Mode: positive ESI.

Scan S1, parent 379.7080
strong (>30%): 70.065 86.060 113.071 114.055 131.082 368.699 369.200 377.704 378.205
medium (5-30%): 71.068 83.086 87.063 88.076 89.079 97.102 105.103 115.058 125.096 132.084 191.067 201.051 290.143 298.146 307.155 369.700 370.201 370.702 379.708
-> By mass alone: 114.055 C5H8NO2+, 113.071 C5H9N2O+, 105.103 C4H13N2O+, 97.102 C7H13+, 88.076 C4H10NO+, 86.060 C4H8NO+, 83.086 C6H11+, 70.065 C4H8N+. Possible markers: 70.065 (proline immonium). RT 2.0 min.

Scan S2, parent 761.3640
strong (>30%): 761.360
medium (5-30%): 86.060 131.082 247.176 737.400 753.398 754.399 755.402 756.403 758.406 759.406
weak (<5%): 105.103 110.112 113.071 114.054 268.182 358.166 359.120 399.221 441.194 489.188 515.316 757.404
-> Ion formula probably C29H54N8NaO14+. Another ion of the same compound would help confirm this. RT 2.0 min.

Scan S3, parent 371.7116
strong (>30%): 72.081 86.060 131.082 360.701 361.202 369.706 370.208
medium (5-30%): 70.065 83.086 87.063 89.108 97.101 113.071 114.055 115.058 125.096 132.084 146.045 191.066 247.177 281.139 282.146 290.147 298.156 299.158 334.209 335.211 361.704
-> By mass alone: 114.055 C5H8NO2+, 113.071 C5H9N2O+, 97.101 C7H13+, 89.108 C4H13N2+, 86.060 C4H8NO+, 83.086 C6H11+, 72.081 C4H10N+, 70.065 C4H8N+. Possible markers: 70.065 (proline immonium). RT 2.0 min.

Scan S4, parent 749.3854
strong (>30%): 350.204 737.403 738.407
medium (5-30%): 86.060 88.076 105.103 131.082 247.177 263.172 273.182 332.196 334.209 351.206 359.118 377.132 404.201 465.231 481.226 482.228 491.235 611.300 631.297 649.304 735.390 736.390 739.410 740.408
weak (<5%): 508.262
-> By mass alone: 105.103 C4H13N2O+, 88.076 C4H10NO+, 86.060 C4H8NO+. RT 2.0 min.

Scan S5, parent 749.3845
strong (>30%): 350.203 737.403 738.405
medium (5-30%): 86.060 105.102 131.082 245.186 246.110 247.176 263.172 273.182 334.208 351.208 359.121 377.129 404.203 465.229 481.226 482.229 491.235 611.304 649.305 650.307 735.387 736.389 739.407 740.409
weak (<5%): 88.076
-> By mass alone: 105.102 C4H13N2O+, 86.060 C4H8NO+. RT 2.0 min.

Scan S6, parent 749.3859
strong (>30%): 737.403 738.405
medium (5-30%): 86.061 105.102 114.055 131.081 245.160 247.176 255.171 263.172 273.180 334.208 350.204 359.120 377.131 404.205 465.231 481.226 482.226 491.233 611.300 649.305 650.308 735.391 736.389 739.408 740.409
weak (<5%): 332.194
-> By mass alone: 131.081 C5H11N2O2+, 114.055 C5H8NO2+, 105.102 C4H13N2O+, 86.061 C4H8NO+. RT 2.0 min.

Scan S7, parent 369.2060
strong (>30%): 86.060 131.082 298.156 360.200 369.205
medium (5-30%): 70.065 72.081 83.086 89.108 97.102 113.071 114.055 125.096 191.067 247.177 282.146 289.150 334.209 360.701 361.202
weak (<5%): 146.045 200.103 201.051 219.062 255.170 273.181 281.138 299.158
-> By mass alone: 114.055 C5H8NO2+, 113.071 C5H9N2O+, 97.102 C7H13+, 89.108 C4H13N2+, 86.060 C4H8NO+, 83.086 C6H11+, 72.081 C4H10N+, 70.065 C4H8N+. Possible markers: 70.065 (proline immonium). RT 2.1 min.

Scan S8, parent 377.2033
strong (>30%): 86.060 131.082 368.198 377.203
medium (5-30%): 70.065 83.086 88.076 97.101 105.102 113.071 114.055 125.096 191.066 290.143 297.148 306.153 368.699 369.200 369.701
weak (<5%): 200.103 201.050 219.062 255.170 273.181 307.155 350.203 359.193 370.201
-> By mass alone: 114.055 C5H8NO2+, 113.071 C5H9N2O+, 105.102 C4H13N2O+, 97.101 C7H13+, 88.076 C4H10NO+, 86.060 C4H8NO+, 83.086 C6H11+, 70.065 C4H8N+. Possible markers: 70.065 (proline immonium). RT 2.1 min.

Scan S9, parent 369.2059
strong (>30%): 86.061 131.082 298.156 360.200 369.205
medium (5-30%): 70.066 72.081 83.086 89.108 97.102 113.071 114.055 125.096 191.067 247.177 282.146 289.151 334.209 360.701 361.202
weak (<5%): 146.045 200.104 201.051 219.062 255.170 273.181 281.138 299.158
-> By mass alone: 114.055 C5H8NO2+, 113.071 C5H9N2O+, 97.102 C7H13+, 89.108 C4H13N2+, 86.061 C4H8NO+, 83.086 C6H11+, 72.081 C4H10N+, 70.066 C4H8N+. Possible markers: 70.066 (proline immonium). RT 2.1 min.

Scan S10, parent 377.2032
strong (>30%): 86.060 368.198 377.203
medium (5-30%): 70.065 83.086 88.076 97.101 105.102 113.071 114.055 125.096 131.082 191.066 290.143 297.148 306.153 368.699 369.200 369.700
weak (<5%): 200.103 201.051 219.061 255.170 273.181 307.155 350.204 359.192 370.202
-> By mass alone: 114.055 C5H8NO2+, 113.071 C5H9N2O+, 105.102 C4H13N2O+, 97.101 C7H13+, 88.076 C4H10NO+, 86.060 C4H8NO+, 83.086 C6H11+, 70.065 C4H8N+. Possible markers: 70.065 (proline immonium). RT 2.1 min.

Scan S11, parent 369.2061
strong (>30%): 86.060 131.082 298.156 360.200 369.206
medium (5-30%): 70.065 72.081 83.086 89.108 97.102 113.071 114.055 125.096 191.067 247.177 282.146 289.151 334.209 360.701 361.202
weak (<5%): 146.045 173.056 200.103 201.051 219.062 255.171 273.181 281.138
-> By mass alone: 114.055 C5H8NO2+, 113.071 C5H9N2O+, 97.102 C7H13+, 89.108 C4H13N2+, 86.060 C4H8NO+, 83.086 C6H11+, 72.081 C4H10N+, 70.065 C4H8N+. Possible markers: 70.065 (proline immonium). RT 2.1 min.

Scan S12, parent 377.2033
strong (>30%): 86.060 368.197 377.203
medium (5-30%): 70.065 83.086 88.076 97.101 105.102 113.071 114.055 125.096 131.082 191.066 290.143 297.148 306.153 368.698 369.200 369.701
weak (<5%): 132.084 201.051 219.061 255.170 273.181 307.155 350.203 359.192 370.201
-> By mass alone: 114.055 C5H8NO2+, 113.071 C5H9N2O+, 105.102 C4H13N2O+, 97.101 C7H13+, 88.076 C4H10NO+, 86.060 C4H8NO+, 83.086 C6H11+, 70.065 C4H8N+. Possible markers: 70.065 (proline immonium). RT 2.1 min.

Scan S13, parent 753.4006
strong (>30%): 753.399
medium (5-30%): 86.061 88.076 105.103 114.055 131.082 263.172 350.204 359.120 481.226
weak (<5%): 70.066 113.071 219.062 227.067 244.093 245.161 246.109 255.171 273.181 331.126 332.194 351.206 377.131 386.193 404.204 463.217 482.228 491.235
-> By mass alone: 114.055 C5H8NO2+, 113.071 C5H9N2O+, 105.103 C4H13N2O+, 88.076 C4H10NO+, 86.061 C4H8NO+, 70.066 C4H8N+. Possible markers: 70.066 (proline immonium). RT 2.1 min.

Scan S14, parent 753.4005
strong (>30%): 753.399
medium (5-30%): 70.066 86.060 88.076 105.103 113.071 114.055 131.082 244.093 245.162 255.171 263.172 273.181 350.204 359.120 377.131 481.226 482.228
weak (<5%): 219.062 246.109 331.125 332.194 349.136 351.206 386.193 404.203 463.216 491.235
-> By mass alone: 114.055 C5H8NO2+, 113.071 C5H9N2O+, 105.103 C4H13N2O+, 88.076 C4H10NO+, 86.060 C4H8NO+, 70.066 C4H8N+. Possible markers: 70.066 (proline immonium). RT 2.1 min.

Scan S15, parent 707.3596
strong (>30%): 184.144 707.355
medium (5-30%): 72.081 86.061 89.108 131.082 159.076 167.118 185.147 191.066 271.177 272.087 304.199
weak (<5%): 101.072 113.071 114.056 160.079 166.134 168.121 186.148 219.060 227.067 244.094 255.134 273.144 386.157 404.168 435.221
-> By mass alone: 89.108 C4H13N2+, 86.061 C4H8NO+, 72.081 C4H10N+. RT 2.1 min.

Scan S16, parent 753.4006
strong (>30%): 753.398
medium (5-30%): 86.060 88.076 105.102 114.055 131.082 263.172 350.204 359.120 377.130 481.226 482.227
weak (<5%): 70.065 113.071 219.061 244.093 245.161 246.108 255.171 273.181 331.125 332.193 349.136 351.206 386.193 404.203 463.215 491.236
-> By mass alone: 114.055 C5H8NO2+, 113.071 C5H9N2O+, 105.102 C4H13N2O+, 88.076 C4H10NO+, 86.060 C4H8NO+, 70.065 C4H8N+. Possible markers: 70.065 (proline immonium). RT 2.2 min.

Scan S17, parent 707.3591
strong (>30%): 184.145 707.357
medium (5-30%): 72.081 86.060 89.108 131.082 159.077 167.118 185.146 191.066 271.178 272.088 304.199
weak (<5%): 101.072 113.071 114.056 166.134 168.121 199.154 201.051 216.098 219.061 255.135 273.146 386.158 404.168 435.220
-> By mass alone: 89.108 C4H13N2+, 86.060 C4H8NO+, 72.081 C4H10N+. RT 2.2 min.

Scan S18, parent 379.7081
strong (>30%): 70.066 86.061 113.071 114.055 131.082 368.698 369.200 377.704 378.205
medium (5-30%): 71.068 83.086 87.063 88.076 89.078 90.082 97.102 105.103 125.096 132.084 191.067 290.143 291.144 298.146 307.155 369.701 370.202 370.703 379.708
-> By mass alone: 114.055 C5H8NO2+, 113.071 C5H9N2O+, 105.103 C4H13N2O+, 97.102 C7H13+, 88.076 C4H10NO+, 86.061 C4H8NO+, 83.086 C6H11+, 70.066 C4H8N+. Possible markers: 70.066 (proline immonium). RT 2.2 min.

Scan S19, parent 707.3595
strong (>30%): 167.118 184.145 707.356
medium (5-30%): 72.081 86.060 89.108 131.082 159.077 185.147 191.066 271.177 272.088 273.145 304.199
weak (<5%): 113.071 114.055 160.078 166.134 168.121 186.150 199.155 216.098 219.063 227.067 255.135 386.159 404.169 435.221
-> By mass alone: 89.108 C4H13N2+, 86.060 C4H8NO+, 72.081 C4H10N+. RT 2.2 min.

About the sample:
Source: Burkholderia cenocepacia
Acquired on: impact II
Sample metadata: method: positive mode, impact II; medium: M9 minimal medium; strain: K56-2; extract: C18 SPE; genotype: wild type
Data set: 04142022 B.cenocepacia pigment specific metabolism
